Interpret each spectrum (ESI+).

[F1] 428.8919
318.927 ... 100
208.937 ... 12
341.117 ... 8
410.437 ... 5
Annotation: The ion is C9H16Cl6O4P+. This scan alone may not settle the call. Much of the strong signal is not assigned to this ion. Eluted at 84.5 min.

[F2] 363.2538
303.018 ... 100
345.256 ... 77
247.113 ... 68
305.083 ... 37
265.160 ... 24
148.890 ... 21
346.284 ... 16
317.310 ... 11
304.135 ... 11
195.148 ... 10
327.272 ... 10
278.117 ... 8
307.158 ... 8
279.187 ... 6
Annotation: Tentative composition C22H35O4+. This scan alone may not settle the call. Much of the strong signal is not assigned to this ion. Eluted at 86.5 min.

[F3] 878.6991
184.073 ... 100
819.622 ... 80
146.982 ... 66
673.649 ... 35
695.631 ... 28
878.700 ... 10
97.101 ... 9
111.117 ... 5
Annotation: Neutral losses: C3H9N to 819.622. By mass alone: 97.101 C7H13+. Eluted at 85.3 min.

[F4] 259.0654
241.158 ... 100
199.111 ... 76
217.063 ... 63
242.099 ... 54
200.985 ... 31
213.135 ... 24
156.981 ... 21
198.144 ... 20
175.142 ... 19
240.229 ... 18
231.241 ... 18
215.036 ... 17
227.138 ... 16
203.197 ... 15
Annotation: No confident match or formula. Eluted at 84.8 min.

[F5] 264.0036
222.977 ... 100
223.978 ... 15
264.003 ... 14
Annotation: Likely inorganic or metal-containing ion. Eluted at 86.0 min.

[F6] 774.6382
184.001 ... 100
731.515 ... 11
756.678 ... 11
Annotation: Probably PC O-36:1, C44H88NO7P, as [M+H]+. This scan alone may not settle the call. Eluted at 84.4 min.

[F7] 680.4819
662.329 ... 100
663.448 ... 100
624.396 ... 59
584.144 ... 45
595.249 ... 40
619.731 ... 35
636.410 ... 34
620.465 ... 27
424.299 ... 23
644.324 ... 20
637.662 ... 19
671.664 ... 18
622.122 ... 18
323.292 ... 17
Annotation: Tentative composition C42H67NO4P+. Another ion of the same compound would help confirm this. Eluted at 85.6 min.

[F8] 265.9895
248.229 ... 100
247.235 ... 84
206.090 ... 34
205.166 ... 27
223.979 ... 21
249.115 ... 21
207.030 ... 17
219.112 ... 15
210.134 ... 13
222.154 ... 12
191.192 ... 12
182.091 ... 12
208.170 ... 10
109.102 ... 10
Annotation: Likely inorganic or metal-containing ion. This scan alone may not settle the call. Eluted at 86.4 min.

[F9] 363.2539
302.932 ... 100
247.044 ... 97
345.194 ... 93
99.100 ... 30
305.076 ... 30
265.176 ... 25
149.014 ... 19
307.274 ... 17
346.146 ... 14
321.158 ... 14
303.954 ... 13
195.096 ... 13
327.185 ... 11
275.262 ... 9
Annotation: Tentative composition C22H35O4+. This scan alone may not settle the call. Much of the strong signal is not assigned to this ion. Eluted at 85.5 min.

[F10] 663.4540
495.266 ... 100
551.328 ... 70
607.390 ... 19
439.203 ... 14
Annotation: Neutral losses: C4H8 to 607.390. [M+H]+ of C42H63O4P, probably Tris(2,4-di-tert-butylphenyl)phosphate, CC(C)(C)c1ccc(OP(=O)(Oc2ccc(C(C)(C)C)cc2C(C)(C)C)Oc2ccc(C(C)(C)C)cc2C(C)(C)C)c(C(C)(C)C)c1. Class: Organic phosphoric acids and derivatives. Eluted at 85.1 min.
Candidates for C42H63O4P [M+H]+, with the chance of each: Tris(2,4-di-tert-butylphenyl)phosphate, CC(C)(C)c1ccc(OP(=O)(Oc2ccc(C(C)(C)C)cc2C(C)(C)C)Oc2ccc(C(C)(C)C)cc2C(C)(C)C)c(C(C)(C)C)c1: 0.80; tris(3,5-ditert-butylphenyl) phosphate, CC(C)(C)c1cc(OP(=O)(Oc2cc(C(C)(C)C)cc(C(C)(C)C)c2)Oc2cc(C(C)(C)C)cc(C(C)(C)C)c2)cc(C(C)(C)C)c1: 0.04; not listed: 0.16

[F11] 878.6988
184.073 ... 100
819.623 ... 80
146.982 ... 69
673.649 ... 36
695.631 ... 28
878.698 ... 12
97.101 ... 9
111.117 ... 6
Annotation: Neutral losses: C3H9N to 819.623. By mass alone: 111.117 C8H15+, 97.101 C7H13+. Eluted at 86.4 min.

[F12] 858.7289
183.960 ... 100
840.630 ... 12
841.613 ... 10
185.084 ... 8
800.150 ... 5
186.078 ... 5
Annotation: Tentative composition C50H101NO7P+. Another ion of the same compound would help confirm this. Much of the strong signal is not assigned to this ion. Eluted at 85.5 min.

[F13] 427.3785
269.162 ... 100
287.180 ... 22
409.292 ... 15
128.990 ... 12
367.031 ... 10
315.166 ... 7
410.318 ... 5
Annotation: The ion is C26H51O4+. This scan alone may not settle the call. Much of the strong signal is not assigned to this ion. Eluted at 84.8 min.

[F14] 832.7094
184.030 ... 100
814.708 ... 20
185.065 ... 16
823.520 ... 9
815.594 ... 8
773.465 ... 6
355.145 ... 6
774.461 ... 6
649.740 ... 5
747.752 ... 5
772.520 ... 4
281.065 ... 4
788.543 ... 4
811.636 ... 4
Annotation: Tentative composition C48H97NO7P+. What was isolated is the M+2 isotope of that ion. Eluted at 86.0 min.

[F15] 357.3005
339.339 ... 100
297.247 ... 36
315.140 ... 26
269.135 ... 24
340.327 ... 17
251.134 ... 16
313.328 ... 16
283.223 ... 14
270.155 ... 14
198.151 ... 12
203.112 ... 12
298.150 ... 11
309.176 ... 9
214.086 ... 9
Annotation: Tentative composition C21H41O4+. This scan alone may not settle the call. Eluted at 86.1 min.

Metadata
Species: Homo sapiens
Acquired on: LTQ Orbitrap Velos
Treatment: mock infection
Method: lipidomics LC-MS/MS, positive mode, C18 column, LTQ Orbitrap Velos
Material: cultured lung cells, lipid extract
Extract: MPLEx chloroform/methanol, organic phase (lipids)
Time: 12 h
Strain: Calu-3
Study: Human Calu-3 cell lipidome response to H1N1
